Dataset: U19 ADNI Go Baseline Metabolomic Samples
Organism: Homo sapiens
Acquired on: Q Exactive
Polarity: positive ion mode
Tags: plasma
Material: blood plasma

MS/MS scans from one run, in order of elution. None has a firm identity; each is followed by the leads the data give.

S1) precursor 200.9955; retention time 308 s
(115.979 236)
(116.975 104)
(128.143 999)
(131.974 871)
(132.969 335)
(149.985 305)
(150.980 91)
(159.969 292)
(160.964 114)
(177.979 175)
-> Likely inorganic or metal-containing ion. (p = 0.80)

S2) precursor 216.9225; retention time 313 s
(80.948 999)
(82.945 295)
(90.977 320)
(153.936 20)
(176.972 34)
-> Probably not a sample metabolite as such: salt cluster ion, C2O2ClF3Na3+. (p = 0.97)

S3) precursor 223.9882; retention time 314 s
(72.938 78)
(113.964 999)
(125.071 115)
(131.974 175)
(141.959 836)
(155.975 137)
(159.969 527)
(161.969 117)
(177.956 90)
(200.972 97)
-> Likely inorganic or metal-containing ion. (p = 0.80)

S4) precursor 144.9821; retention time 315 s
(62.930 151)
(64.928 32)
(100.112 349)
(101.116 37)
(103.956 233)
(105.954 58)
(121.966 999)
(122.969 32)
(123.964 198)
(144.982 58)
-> Likely inorganic or metal-containing ion. (p = 0.80)

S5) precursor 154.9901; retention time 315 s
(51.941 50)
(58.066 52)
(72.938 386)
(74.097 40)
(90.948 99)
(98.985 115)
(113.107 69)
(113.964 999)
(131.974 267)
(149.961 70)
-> Likely inorganic or metal-containing ion. (p = 0.80)

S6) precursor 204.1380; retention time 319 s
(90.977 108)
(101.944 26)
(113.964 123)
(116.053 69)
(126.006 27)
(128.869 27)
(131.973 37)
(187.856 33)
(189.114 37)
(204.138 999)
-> Best ion formula, uncertain: C13H18NO+. This scan alone may not settle the call.

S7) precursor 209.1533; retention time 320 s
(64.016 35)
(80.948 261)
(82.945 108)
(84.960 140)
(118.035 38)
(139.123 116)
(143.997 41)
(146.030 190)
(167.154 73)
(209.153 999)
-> Best ion formula, uncertain: C13H21O2+. This scan alone may not settle the call.

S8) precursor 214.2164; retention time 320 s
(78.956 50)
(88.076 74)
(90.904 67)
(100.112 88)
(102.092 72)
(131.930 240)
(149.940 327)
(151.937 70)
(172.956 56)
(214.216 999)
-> Fragment formulas: 102.092 C5H12NO+, 100.112 C6H14N+, 88.076 C4H10NO+. C13H28NO+; most likely C13H27NO as [M+H]+. No structure assigned.
